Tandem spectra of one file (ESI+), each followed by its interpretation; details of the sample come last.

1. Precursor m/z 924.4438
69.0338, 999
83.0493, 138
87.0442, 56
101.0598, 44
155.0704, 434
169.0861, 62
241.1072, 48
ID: Low-mass fragments fit 155.0704 C8H11O3+, 87.0442 C4H7O2+, 83.0493 C5H7O+, 69.0338 C4H5O+. Formula: undetermined. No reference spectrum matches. Retention 271 s.

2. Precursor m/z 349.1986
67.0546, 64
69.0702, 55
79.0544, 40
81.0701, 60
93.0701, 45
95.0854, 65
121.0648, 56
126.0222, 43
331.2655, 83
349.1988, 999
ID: Low-mass fragments fit 95.0854 C7H11+, 93.0701 C7H9+, 81.0701 C6H9+, 79.0544 C6H7+, 69.0702 C5H9+, 67.0546 C5H7+. Formula: undetermined. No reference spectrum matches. Retention 248 s.

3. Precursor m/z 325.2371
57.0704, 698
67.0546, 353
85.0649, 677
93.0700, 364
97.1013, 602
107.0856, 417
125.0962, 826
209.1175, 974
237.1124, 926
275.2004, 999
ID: Likely formula C19H32O4 ([M+H]+, ion C19H33O4+). Confidence 0.78. Retention 252 s.
Peaks:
m/z 275.2004 C18H27O2+ loss of CH6O2
m/z 209.1175 C12H17O3+
m/z 125.0962 C8H13O+
m/z 107.0856 C8H11+
m/z 97.1013 C7H13+
m/z 93.0700 C7H9+
m/z 85.0649 C5H9O+
m/z 67.0546 C5H7+
m/z 57.0704 C4H9+

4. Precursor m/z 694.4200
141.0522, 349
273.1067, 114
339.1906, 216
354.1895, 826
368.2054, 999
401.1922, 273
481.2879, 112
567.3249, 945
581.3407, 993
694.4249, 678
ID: Tentative composition C34H61N3NaO10+. Likely class: Peptidomimetics. Another ion of the same compound would help confirm this. Confidence 0.87. Retention 275 s.
Peaks:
m/z 694.4249 precursor
m/z 481.2879 C23H42N2NaO7+
m/z 273.1067 C9H18N2NaO6+
m/z 141.0522 C5H10NaO3+

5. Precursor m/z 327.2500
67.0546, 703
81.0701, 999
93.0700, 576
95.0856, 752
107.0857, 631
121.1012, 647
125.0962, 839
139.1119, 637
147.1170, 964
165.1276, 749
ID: Tentative composition C17H36NaO4+. Another ion of the same compound would help confirm this. Confidence 0.78. Retention 265 s.
Peaks:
m/z 165.1276 C11H17O+
m/z 147.1170 C11H15+
m/z 139.1119 C9H15O+
m/z 125.0962 C8H13O+
m/z 121.1012 C9H13+
m/z 107.0857 C8H11+
m/z 95.0856 C7H11+
m/z 93.0700 C7H9+
m/z 81.0701 C6H9+
m/z 67.0546 C5H7+

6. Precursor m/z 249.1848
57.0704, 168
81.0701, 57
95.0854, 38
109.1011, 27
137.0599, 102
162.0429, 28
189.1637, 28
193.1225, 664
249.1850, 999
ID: [M+H]+ of C16H24O2; best candidate, uncertain: 3',5'-Bis(tert-butyl)-4'-hydroxyacetophenone, CC(=O)c1cc(C(C)(C)C)c(O)c(C(C)(C)C)c1. Confidence 0.63. Retention 265 s.
Peaks:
m/z 249.1850 precursor
m/z 193.1225 C12H17O2+ loss of C4H8
m/z 189.1637 C14H21+ loss of C2H4O2
m/z 137.0599 C8H9O2+
m/z 109.1011 C8H13+
m/z 95.0854 C7H11+
m/z 81.0701 C6H9+
m/z 57.0704 C4H9+
Ranked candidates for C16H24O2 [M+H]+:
3',5'-Bis(tert-butyl)-4'-hydroxyacetophenone, CC(=O)c1cc(C(C)(C)C)c(O)c(C(C)(C)C)c1 0.63
not listed 0.37

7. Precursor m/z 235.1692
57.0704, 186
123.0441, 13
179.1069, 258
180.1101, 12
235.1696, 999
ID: [M+H]+ of C15H22O2, probably 3,5-Ditert-butyl-4-hydroxybenzaldehyde, CC(C)(C)c1cc(C=O)cc(C(C)(C)C)c1O. Confidence 0.88. Retention 263 s.
Peaks:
m/z 235.1696 precursor
m/z 179.1069 C11H15O2+ from *c1cc(C=O)cc(C(C)(C)C)c1O
m/z 123.0441 C7H7O2+
m/z 57.0704 C4H9+ from *C(C)(C)C
Ranked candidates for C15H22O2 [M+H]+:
3,5-Ditert-butyl-4-hydroxybenzaldehyde, CC(C)(C)c1cc(C=O)cc(C(C)(C)C)c1O 0.88
3,5-Di-tert-butylsalicylaldehyde, CC(C)(C)c1cc(C=O)c(O)c(C(C)(C)C)c1 0.06
not listed 0.06

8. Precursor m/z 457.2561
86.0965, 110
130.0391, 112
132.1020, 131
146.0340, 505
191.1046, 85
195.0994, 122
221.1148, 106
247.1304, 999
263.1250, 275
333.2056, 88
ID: Low-mass fragments fit 132.1020 C6H14NO2+, 86.0965 C5H12N+. Formula: undetermined. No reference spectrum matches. Retention 275 s.

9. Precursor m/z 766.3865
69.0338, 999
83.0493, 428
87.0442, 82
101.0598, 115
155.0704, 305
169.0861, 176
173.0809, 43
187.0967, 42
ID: Tentative composition C35H60NO17+. Confidence 0.68. Retention 261 s.
Peaks:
m/z 187.0967 C9H15O4+
m/z 173.0809 C8H13O4+
m/z 169.0861 C9H13O3+
m/z 155.0704 C8H11O3+
m/z 101.0598 C5H9O2+
m/z 87.0442 C4H7O2+
m/z 83.0493 C5H7O+
m/z 69.0338 C4H5O+

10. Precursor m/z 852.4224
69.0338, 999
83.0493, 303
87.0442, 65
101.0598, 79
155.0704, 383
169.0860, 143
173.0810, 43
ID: Low-mass fragments fit 155.0704 C8H11O3+, 101.0598 C5H9O2+, 87.0442 C4H7O2+, 83.0493 C5H7O+, 69.0338 C4H5O+. Formula: undetermined. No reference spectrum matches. Retention 271 s.

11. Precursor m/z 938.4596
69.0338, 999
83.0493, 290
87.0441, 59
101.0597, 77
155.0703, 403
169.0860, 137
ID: Low-mass fragments fit 155.0703 C8H11O3+, 87.0441 C4H7O2+, 83.0493 C5H7O+, 69.0338 C4H5O+. Formula: undetermined. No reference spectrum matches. Retention 278 s.

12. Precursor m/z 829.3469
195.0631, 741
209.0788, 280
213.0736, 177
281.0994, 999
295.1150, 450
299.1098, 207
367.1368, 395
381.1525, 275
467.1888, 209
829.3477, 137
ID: Tentative composition C37H58NaO19+. Confidence 0.59. Retention 256 s.
Peaks:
m/z 829.3477 precursor
m/z 367.1368 C16H24NaO8+
m/z 299.1098 C12H20NaO7+
m/z 295.1150 C13H20NaO6+
m/z 281.0994 C12H18NaO6+
m/z 213.0736 C8H14NaO5+
m/z 209.0788 C9H14NaO4+
m/z 195.0631 C8H12NaO4+

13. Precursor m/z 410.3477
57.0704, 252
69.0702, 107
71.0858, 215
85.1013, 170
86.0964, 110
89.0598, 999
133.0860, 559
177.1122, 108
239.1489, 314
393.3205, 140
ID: [M+NH4]+ of C21H44O6; a weak lead is 2-[2-[2-[2-(2-undecoxyethoxy)ethoxy]ethoxy]ethoxy]ethanol, CCCCCCCCCCCOCCOCCOCCOCCOCCO or something close to it. Likely class: Organooxygen compounds. Confidence 0.55. Retention 280 s.
Peaks:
m/z 393.3205 C21H45O6+ loss of NH3
m/z 239.1489 C10H23O6+
m/z 85.1013 C6H13+
m/z 71.0858 C5H11+
m/z 69.0702 C5H9+
m/z 57.0704 C4H9+
Ranked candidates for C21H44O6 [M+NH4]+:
2-[2-[2-[2-(2-undecoxyethoxy)ethoxy]ethoxy]ethoxy]ethanol, CCCCCCCCCCCOCCOCCOCCOCCOCCO 0.55
CC(C)CCCCCCCCOCCOCCOCCOCCOCCO 0.06
CCCCCCCC(C)CCOCCOCCOCCOCCOCCO 0.05
CCC(C)CCCCCCCOCCOCCOCCOCCOCCO 0.05
not listed 0.29

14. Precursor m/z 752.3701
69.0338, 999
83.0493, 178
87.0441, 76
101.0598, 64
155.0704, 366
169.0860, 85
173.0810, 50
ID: Likely formula C34H54O17 ([M+NH4]+, ion C34H58NO17+). Likely class: Carboxylic acids and derivatives. Confidence 0.90. Retention 253 s.
Peaks:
m/z 173.0810 C8H13O4+
m/z 169.0860 C9H13O3+
m/z 155.0704 C8H11O3+
m/z 101.0598 C5H9O2+
m/z 87.0441 C4H7O2+
m/z 83.0493 C5H7O+
m/z 69.0338 C4H5O+
Ranked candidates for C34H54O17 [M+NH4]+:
CCOC(=O)CC(C)OC(=O)CC(C)OC(=O)CC(C)OC(=O)CC(C)OC(=O)CC(C)OC(=O)CC(C)OC(=O)CC(C)OC(=O)CC(C)O (in silico) 0.21
not listed 0.79

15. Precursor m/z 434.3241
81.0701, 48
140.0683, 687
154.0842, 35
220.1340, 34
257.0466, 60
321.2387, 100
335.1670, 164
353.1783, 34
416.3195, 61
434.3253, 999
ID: Tentative composition C24H45NNaO4+. This scan alone may not settle the call. Confidence 0.69. Retention 277 s.
Peaks:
m/z 434.3253 precursor
m/z 321.2387 C18H34NaO3+
m/z 220.1340 C13H18NO2+
m/z 154.0842 C6H13NNaO2+
m/z 140.0683 C5H11NNaO2+
m/z 81.0701 C6H9+

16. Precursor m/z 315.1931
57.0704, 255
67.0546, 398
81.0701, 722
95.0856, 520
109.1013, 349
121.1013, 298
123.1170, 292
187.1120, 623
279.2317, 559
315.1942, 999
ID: Tentative composition C18H28NaO3+. Confidence 0.59. Retention 253 s.
Peaks:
m/z 315.1942 precursor
m/z 187.1120 C13H15O+
m/z 123.1170 C9H15+
m/z 121.1013 C9H13+
m/z 109.1013 C8H13+
m/z 95.0856 C7H11+
m/z 81.0701 C6H9+
m/z 67.0546 C5H7+
m/z 57.0704 C4H9+

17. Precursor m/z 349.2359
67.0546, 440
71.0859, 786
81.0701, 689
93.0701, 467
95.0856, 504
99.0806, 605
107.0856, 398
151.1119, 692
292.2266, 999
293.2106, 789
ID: Ion formula C21H33O4+; adduct and structure open. This scan alone may not settle the call. Confidence 0.93. Retention 250 s.
Peaks:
m/z 293.2106 C18H29O3+ loss of C3H4O
m/z 151.1119 C10H15O+
m/z 107.0856 C8H11+
m/z 99.0806 C6H11O+
m/z 95.0856 C7H11+
m/z 93.0701 C7H9+
m/z 81.0701 C6H9+
m/z 71.0859 C5H11+
m/z 67.0546 C5H7+

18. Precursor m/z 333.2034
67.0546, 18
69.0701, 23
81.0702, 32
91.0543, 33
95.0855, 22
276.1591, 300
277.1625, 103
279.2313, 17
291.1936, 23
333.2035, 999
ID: Ion formula C18H30NaO4+; adduct and structure open. This scan alone may not settle the call. Retention 253 s.

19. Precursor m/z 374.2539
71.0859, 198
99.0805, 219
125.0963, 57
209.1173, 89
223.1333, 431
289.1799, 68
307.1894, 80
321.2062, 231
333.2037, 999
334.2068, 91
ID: Ion formula C19H36NO6+; adduct and structure open. This scan alone may not settle the call. Some main peaks are unassigned, so the spectrum may be mixed. Retention 252 s.

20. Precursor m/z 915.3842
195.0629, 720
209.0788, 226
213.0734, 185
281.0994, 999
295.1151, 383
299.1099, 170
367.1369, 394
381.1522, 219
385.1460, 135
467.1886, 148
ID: Tentative composition C41H64NaO21+. Confidence 0.58. Retention 264 s.
Peaks:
m/z 467.1886 C21H32NaO10+
m/z 385.1460 C16H26NaO9+
m/z 381.1522 C17H26NaO8+
m/z 299.1099 C12H20NaO7+
m/z 295.1151 C13H20NaO6+
m/z 281.0994 C12H18NaO6+
m/z 213.0734 C8H14NaO5+
m/z 209.0788 C9H14NaO4+
m/z 195.0629 C8H12NaO4+

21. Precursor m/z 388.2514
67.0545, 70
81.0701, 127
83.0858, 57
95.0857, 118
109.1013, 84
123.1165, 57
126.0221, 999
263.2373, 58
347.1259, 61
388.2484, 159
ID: Probably FA 18:2 amide of taurine, C20H37NO4S, as [M+H]+. Confidence 0.81. Retention 260 s.
Peaks:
m/z 388.2484 precursor
m/z 263.2373 C18H31O+
m/z 126.0221 C2H8NO3S+
m/z 123.1165 C9H15+
m/z 109.1013 C8H13+
m/z 95.0857 C7H11+
m/z 83.0858 C6H11+
m/z 81.0701 C6H9+
m/z 67.0545 C5H7+

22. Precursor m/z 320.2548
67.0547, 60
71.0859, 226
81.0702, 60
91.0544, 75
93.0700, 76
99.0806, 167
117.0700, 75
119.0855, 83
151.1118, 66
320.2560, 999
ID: Tentative composition C18H35NNaO2+. Another ion of the same compound would help confirm this. Confidence 0.76. Retention 273 s.
Peaks:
m/z 320.2560 precursor
m/z 151.1118 C10H15O+
m/z 119.0855 C9H11+
m/z 117.0700 C9H9+
m/z 99.0806 C6H11O+
m/z 93.0700 C7H9+
m/z 91.0544 C7H7+
m/z 81.0702 C6H9+
m/z 71.0859 C5H11+
m/z 67.0547 C5H7+

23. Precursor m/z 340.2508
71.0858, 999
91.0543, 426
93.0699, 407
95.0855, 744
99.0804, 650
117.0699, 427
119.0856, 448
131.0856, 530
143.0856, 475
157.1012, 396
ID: Low-mass fragments fit 131.0856 C10H11+, 119.0856 C9H11+, 117.0699 C9H9+, 95.0855 C7H11+, 93.0699 C7H9+, 91.0543 C7H7+, 71.0858 C5H11+. Often a marker: 91.0543 (benzyl or tropylium); isomers are possible. Formula: undetermined. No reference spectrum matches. Retention 249 s.

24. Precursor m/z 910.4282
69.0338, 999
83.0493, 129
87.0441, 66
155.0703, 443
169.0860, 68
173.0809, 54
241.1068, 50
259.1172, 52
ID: Low-mass fragments fit 155.0703 C8H11O3+, 87.0441 C4H7O2+, 83.0493 C5H7O+, 69.0338 C4H5O+. Formula: undetermined. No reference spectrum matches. Retention 250 s.

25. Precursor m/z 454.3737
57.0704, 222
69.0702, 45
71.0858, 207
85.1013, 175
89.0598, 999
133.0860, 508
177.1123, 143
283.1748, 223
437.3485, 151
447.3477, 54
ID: [M+NH4]+ of C23H48O7; a weak lead is CCCCCCCCCCCOCCOCCOCCOCCOCCOCCO or something close to it. Likely class: Organooxygen compounds. Confidence 0.66. Retention 280 s.
Peaks:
m/z 437.3485 C23H49O7+ loss of NH3
m/z 283.1748 C12H27O7+
m/z 177.1123 C8H17O4+
m/z 133.0860 C6H13O3+
m/z 89.0598 C4H9O2+
m/z 85.1013 C6H13+
m/z 71.0858 C5H11+
m/z 69.0702 C5H9+
m/z 57.0704 C4H9+
Ranked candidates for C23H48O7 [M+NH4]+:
CCCCCCCCCCCOCCOCCOCCOCCOCCOCCO 0.66
not listed 0.34

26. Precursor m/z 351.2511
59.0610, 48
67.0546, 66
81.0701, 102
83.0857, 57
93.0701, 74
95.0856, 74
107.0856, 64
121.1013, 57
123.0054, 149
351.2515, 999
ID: Low-mass fragments fit 121.1013 C9H13+, 107.0856 C8H11+, 95.0856 C7H11+, 93.0701 C7H9+, 83.0857 C6H11+, 81.0701 C6H9+, 67.0546 C5H7+, 59.0610 C2H7N2+. Formula: undetermined. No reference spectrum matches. Retention 261 s.

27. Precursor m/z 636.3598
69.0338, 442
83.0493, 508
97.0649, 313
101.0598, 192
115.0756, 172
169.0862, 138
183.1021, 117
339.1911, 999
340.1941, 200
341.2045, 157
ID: Likely formula C30H50O13 ([M+NH4]+, ion C30H54NO13+). This scan alone may not settle the call. Confidence 0.72. Retention 274 s.
Peaks:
m/z 183.1021 C10H15O3+
m/z 169.0862 C9H13O3+
m/z 115.0756 C6H11O2+
m/z 101.0598 C5H9O2+
m/z 97.0649 C6H9O+
m/z 83.0493 C5H7O+
m/z 69.0338 C4H5O+

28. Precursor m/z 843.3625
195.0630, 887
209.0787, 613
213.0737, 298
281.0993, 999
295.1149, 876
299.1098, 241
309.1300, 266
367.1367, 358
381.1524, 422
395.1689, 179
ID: Tentative composition C38H60NaO19+. Confidence 0.78. Retention 263 s.
Peaks:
m/z 381.1524 C17H26NaO8+
m/z 367.1367 C16H24NaO8+
m/z 309.1300 C14H22NaO6+
m/z 299.1098 C12H20NaO7+
m/z 295.1149 C13H20NaO6+
m/z 281.0993 C12H18NaO6+
m/z 213.0737 C8H14NaO5+
m/z 209.0787 C9H14NaO4+
m/z 195.0630 C8H12NaO4+

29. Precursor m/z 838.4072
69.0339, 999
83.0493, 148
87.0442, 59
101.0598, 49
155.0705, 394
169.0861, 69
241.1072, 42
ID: Likely formula C38H60O19 ([M+NH4]+, ion C38H64NO19+). Confidence 0.76. Retention 263 s.
Peaks:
m/z 241.1072 C12H17O5+
m/z 169.0861 C9H13O3+
m/z 155.0705 C8H11O3+
m/z 101.0598 C5H9O2+
m/z 87.0442 C4H7O2+
m/z 83.0493 C5H7O+
m/z 69.0339 C4H5O+
Ranked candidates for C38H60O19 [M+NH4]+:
CCOC(=O)CC(C)OC(=O)CC(C)OC(=O)CC(C)OC(=O)CC(C)OC(=O)CC(C)OC(=O)CC(C)OC(=O)CC(C)OC(=O)CC(C)OC(=O)CC(C)O (in silico) 0.15
not listed 0.85

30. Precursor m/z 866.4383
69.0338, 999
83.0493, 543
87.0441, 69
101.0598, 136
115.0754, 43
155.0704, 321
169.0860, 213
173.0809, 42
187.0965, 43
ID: Low-mass fragments fit 155.0704 C8H11O3+, 101.0598 C5H9O2+, 87.0441 C4H7O2+, 83.0493 C5H7O+, 69.0338 C4H5O+. Formula: undetermined. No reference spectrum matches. Retention 279 s.

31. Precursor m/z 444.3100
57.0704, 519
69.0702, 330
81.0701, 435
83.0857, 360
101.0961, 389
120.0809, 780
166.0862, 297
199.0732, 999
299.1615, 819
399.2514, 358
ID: Tentative composition C20H47NO7P+. This scan alone may not settle the call. Confidence 0.78. Retention 273 s.
Peaks:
m/z 399.2514 C18H40O7P+ loss of C2H7N
m/z 299.1615 C12H28O6P+
m/z 199.0732 C6H16O5P+
m/z 166.0862 C9H12NO2+
m/z 101.0961 C6H13O+
m/z 83.0857 C6H11+
m/z 81.0701 C6H9+
m/z 69.0702 C5H9+
m/z 57.0704 C4H9+

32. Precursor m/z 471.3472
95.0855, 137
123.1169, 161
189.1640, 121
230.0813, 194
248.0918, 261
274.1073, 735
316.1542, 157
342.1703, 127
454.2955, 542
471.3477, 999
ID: Tentative composition C30H47O4+. Some main peaks are unassigned, so the spectrum may be mixed. Retention 267 s.

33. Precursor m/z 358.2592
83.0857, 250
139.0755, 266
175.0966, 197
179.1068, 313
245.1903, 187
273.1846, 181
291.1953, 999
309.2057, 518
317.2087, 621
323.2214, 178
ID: Tentative composition C19H36NO5+. Confidence 0.80. Retention 267 s.
Peaks:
m/z 323.2214 C19H31O4+ loss of H2O + NH3
m/z 309.2057 C18H29O4+ loss of CH7NO
m/z 291.1953 C18H27O3+ loss of CH9NO2
m/z 273.1846 C18H25O2+ loss of CH11NO3
m/z 245.1903 C17H25O+
m/z 179.1068 C11H15O2+
m/z 175.0966 C8H15O4+
m/z 139.0755 C8H11O2+
m/z 83.0857 C6H11+

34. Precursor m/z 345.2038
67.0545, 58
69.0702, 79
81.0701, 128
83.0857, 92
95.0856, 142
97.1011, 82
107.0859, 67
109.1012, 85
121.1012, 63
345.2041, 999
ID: Tentative composition C21H29O4+. This scan alone may not settle the call. Confidence 0.85. Retention 250 s.
Peaks:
m/z 345.2041 precursor
m/z 121.1012 C9H13+
m/z 109.1012 C8H13+
m/z 107.0859 C8H11+
m/z 97.1011 C7H13+
m/z 95.0856 C7H11+
m/z 83.0857 C6H11+
m/z 81.0701 C6H9+
m/z 69.0702 C5H9+
m/z 67.0545 C5H7+

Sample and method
Source given for the study: environmental samples
MS platform: Q Exactive
Study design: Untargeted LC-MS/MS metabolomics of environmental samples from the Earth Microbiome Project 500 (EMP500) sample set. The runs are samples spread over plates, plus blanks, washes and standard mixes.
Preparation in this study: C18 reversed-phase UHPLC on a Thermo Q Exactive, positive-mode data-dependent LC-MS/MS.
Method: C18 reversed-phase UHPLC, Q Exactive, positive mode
Project: EMP 500 Metabolomics
